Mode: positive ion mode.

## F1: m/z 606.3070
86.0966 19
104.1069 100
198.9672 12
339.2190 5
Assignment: Low-mass fragments fit 104.1069 C5H14NO+, 86.0966 C5H12N+. No confident formula. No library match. Observed at 378 s.

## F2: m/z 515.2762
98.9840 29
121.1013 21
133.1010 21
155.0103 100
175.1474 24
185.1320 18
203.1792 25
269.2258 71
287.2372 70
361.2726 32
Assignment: Ion formula probably C26H44O8P+. Observed at 368 s.
Peak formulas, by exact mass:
- 361.2726: C23H37O3+ (C3H7O5P lost)
- 287.2372: C20H31O+
- 269.2258: C20H29+
- 203.1792: C15H23+
- 185.1320: C14H17+
- 175.1474: C13H19+
- 155.0103: C3H8O5P+
- 133.1010: C10H13+
- 121.1013: C9H13+
- 98.9840: H4O4P+

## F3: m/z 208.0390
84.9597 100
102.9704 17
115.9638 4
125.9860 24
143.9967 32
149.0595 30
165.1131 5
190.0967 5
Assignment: Likely inorganic or metal-containing ion. Observed at 370 s.

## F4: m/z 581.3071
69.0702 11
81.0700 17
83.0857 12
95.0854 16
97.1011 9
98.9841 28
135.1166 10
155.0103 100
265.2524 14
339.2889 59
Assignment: Tentatively the lipid LPI 18:1 (C27H51O12P, [M+H-H2O]+). Observed at 370 s.
Peak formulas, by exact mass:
- 339.2889: C21H39O3+
- 265.2524: C18H33O+
- 155.0103: C3H8O5P+
- 135.1166: C10H15+
- 98.9841: H4O4P+
- 97.1011: C7H13+
- 95.0854: C7H11+
- 83.0857: C6H11+
- 81.0700: C6H9+
- 69.0702: C5H9+

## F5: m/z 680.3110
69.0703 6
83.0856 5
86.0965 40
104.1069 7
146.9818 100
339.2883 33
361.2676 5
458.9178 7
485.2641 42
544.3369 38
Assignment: Low-mass fragments fit 104.1069 C5H14NO+, 86.0965 C5H12N+, 83.0856 C6H11+, 69.0703 C5H9+. No confident formula. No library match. Observed at 377 s.

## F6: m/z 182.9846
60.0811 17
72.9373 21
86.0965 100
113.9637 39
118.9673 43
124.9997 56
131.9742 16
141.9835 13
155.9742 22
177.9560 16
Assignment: Likely inorganic or metal-containing ion. Observed at 372 s.

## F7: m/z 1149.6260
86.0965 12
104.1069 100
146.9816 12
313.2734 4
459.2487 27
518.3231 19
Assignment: Low-mass fragments fit 104.1069 C5H14NO+, 86.0965 C5H12N+. No confident formula. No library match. Observed at 374 s.

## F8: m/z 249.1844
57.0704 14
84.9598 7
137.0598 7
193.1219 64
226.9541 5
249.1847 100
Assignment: [M+H]+ of C16H24O2, probably 3',5'-Bis(tert-butyl)-4'-hydroxyacetophenone, CC(=O)c1cc(C(C)(C)C)c(O)c(C(C)(C)C)c1. Observed at 382 s.
Ranked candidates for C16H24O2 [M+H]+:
- 3',5'-Bis(tert-butyl)-4'-hydroxyacetophenone, CC(=O)c1cc(C(C)(C)C)c(O)c(C(C)(C)C)c1 (76%)
- 1-(3,5-ditert-butyl-2-hydroxyphenyl)ethanone, CC(=O)c1cc(C(C)(C)C)cc(C(C)(C)C)c1O (3%)
- 7-tert-butyl-2,2,8-trimethyl-3,4-dihydrochromen-6-ol, Cc1c2c(cc(O)c1C(C)(C)C)CCC(C)(C)O2 (3%)
- none of these (18%)
Peak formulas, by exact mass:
- 249.1847: precursor
- 193.1219: C12H17O2+ (*c1cc(C(C)=O)cc(C(C)(C)C)c1O)
- 137.0598: C8H9O2+ (C8H16 lost)
- 57.0704: C4H9+ (*C(C)(C)C)

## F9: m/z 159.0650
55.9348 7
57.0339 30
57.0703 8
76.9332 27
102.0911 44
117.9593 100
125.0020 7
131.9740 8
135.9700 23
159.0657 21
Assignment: Ion formula probably C7H11O4+. A better scan would help confirm this. Observed at 372 s.

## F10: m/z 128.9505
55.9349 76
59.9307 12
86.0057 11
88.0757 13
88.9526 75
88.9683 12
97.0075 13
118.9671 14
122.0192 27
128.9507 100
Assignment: Likely inorganic or metal-containing ion. Observed at 368 s.

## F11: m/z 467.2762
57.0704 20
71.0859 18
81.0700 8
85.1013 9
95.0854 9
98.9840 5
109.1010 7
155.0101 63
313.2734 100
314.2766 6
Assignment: Ion formula probably C22H44O8P+. Observed at 380 s.
Peak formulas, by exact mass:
- 313.2734: C19H37O3+ (C3H7O5P lost)
- 155.0101: C3H8O5P+
- 109.1010: C8H13+
- 98.9840: H4O4P+
- 95.0854: C7H11+
- 85.1013: C6H13+
- 81.0700: C6H9+
- 71.0859: C5H11+
- 57.0704: C4H9+

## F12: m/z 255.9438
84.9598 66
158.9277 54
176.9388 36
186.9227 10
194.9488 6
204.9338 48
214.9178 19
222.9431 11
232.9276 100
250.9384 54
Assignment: Likely inorganic or metal-containing ion. Observed at 387 s.

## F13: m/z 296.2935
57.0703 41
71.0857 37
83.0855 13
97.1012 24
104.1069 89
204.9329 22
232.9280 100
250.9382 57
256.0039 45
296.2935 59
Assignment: Likely inorganic or metal-containing ion. A better scan would help confirm this. Observed at 372 s.

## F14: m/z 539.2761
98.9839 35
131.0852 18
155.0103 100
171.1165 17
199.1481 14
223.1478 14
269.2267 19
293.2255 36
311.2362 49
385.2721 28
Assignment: Ion formula probably C28H44O8P+. This ion alone may not settle the call. Observed at 367 s.
Peak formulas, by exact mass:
- 311.2362: C22H31O+
- 293.2255: C22H29+
- 269.2267: C20H29+
- 223.1478: C17H19+
- 199.1481: C15H19+
- 171.1165: C13H15+
- 155.0103: C3H8O5P+
- 131.0852: C10H11+
- 98.9839: H4O4P+

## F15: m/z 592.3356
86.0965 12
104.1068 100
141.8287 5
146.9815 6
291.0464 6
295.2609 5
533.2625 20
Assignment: Tentatively the lipid LPC 22:5 (C30H52NO7P, [M+Na]+). Observed at 371 s.
Peak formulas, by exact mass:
- 533.2625: C27H43NaO7P+ (C3H9N lost)
- 295.2609: C17H36NaO2+
- 146.9815: C2H5NaO4P+
- 104.1068: C5H14NO+
- 86.0965: C5H12N+

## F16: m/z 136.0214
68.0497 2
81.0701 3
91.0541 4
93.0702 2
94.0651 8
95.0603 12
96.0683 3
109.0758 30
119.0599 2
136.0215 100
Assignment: Likely inorganic or metal-containing ion. A better scan would help confirm this. Observed at 365 s.

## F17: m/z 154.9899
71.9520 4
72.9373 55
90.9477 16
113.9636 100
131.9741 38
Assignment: Likely inorganic or metal-containing ion. Observed at 371 s.

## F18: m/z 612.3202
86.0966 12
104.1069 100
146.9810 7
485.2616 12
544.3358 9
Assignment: Low-mass fragments fit 104.1069 C5H14NO+, 86.0966 C5H12N+. No confident formula. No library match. Observed at 384 s.

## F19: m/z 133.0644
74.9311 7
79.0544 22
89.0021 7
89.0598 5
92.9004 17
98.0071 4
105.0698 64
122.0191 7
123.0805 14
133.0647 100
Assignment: C9H9O+; most likely C9H10O2 as [M+H-H2O]+. No structure assigned. Likely class: Benzene and substituted derivatives. A better scan would help confirm this. Observed at 381 s.
Ranked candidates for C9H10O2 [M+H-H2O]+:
- 3,4-Dimethylbenzoic acid, Cc1ccc(C(=O)O)cc1C (8%)
- 3,5-dimethylbenzoic acid, Cc1cc(C)cc(C(=O)O)c1 (6%)
- 4-ethylbenzoic-acid, CCc1ccc(C(=O)O)cc1 (6%)
- none of these (80%)
Peak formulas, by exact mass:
- 133.0647: precursor
- 105.0698: C8H9+ (CO lost)
- 79.0544: C6H7+ (C3H2O lost)

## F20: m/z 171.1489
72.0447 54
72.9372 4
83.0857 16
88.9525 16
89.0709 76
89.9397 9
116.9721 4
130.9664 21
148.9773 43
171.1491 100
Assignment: [M+H]+ of C9H18N2O; best candidate, uncertain: 3-Cyclohexyl-1,1-dimethylurea, CN(C)C(=O)NC1CCCCC1. Observed at 379 s.
Ranked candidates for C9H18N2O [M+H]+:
- 3-Cyclohexyl-1,1-dimethylurea, CN(C)C(=O)NC1CCCCC1 (57%)
- none of these (43%)
Peak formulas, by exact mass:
- 171.1491: precursor
- 89.0709: C3H9N2O+ (C6H10 lost)
- 83.0857: C6H11+ (C3H8N2O lost)
- 72.0447: C3H6NO+ (C6H13N lost)

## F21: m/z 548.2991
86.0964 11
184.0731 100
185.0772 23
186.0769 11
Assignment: Tentatively the lipid LPS 20:3 (C26H46NO9P, [M+H]+). Observed at 369 s.
Peak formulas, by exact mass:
- 184.0731: C5H15NO4P+
- 86.0964: C5H12N+

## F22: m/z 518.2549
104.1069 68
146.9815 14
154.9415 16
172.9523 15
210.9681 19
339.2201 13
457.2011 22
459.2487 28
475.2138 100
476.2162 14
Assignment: Low-mass fragments fit 104.1069 C5H14NO+. No confident formula. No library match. Observed at 381 s.

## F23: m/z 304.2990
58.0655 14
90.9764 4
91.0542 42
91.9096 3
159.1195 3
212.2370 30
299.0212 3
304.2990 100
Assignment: Likely Benzododecinium, CCCCCCCCCCCC[N+](C)(C)Cc1ccccc1 or a close isomer (C21H38N, [M]+). Likely class: Benzene and substituted derivatives. Observed at 378 s.
Ranked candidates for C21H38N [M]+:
- Benzododecinium, CCCCCCCCCCCC[N+](C)(C)Cc1ccccc1 (75%)
- none of these (25%)
Peak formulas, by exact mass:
- 304.2990: precursor
- 212.2370: C14H30N+ (C7H8 lost)
- 91.0542: C7H7+
- 58.0655: C3H8N+

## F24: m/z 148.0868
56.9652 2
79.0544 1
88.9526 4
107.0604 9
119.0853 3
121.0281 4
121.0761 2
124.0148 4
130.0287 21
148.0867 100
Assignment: Ion formula probably C8H10N3+. A better scan would help confirm this. Observed at 369 s.

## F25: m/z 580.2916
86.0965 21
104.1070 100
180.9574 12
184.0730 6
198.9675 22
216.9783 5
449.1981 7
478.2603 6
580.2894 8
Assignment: Low-mass fragments fit 104.1070 C5H14NO+, 86.0965 C5H12N+. No confident formula. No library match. Observed at 366 s.

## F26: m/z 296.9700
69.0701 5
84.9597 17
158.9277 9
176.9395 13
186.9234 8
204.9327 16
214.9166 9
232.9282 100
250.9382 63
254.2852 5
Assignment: Likely inorganic or metal-containing ion. Observed at 387 s.

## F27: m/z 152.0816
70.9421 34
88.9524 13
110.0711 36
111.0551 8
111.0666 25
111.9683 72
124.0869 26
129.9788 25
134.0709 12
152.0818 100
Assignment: Ion formula probably C7H10N3O+. A better scan would help confirm this. Observed at 387 s.

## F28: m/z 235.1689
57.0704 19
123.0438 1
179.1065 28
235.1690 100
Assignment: [M+H]+ of C15H22O2, probably 3,5-Ditert-butyl-4-hydroxybenzaldehyde, CC(C)(C)c1cc(C=O)cc(C(C)(C)C)c1O. Observed at 379 s.
Ranked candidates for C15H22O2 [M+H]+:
- 3,5-Ditert-butyl-4-hydroxybenzaldehyde, CC(C)(C)c1cc(C=O)cc(C(C)(C)C)c1O (88%)
- 3,5-Di-tert-butylsalicylaldehyde, CC(C)(C)c1cc(C=O)c(O)c(C(C)(C)C)c1 (6%)
- none of these (6%)
Peak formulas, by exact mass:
- 235.1690: precursor
- 179.1065: C11H15O2+ (*c1cc(C=O)cc(C(C)(C)C)c1O)
- 123.0438: C7H7O2+ (C8H16 lost)
- 57.0704: C4H9+ (*C(C)(C)C)

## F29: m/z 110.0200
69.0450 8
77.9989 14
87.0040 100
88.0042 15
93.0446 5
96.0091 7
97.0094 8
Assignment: Reads as magnesium adduct ion (MgC2H4N3O+). A better scan would help confirm this. Observed at 382 s.

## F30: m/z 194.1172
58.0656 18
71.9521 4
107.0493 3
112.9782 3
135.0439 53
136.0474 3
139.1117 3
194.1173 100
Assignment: [M]+ of C11H16NO2; best candidate, uncertain: (4-carboxyphenyl)methyl-trimethylazanium, C[N+](C)(C)Cc1ccc(C(=O)O)cc1. Observed at 367 s.
Ranked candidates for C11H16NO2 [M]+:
- (4-carboxyphenyl)methyl-trimethylazanium, C[N+](C)(C)Cc1ccc(C(=O)O)cc1 (57%)
- (3-carboxyphenyl)methyl-trimethylazanium, C[N+](C)(C)Cc1cccc(C(=O)O)c1 (6%)
- none of these (37%)
Peak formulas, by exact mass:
- 194.1173: precursor
- 139.1117: C9H15O+ (C2HNO lost)
- 135.0439: C8H7O2+ (C3H9N lost)
- 107.0493: C7H7O+ (C4H9NO lost)
- 58.0656: C3H8N+ (C8H8O2 lost)

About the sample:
Source: Mus musculus
Instrument: Q Exactive
Preparation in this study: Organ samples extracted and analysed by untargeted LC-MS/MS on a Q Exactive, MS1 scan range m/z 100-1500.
Sample: sex: female; material: brain
Project: ABX 3D Mouse Plates 22-28
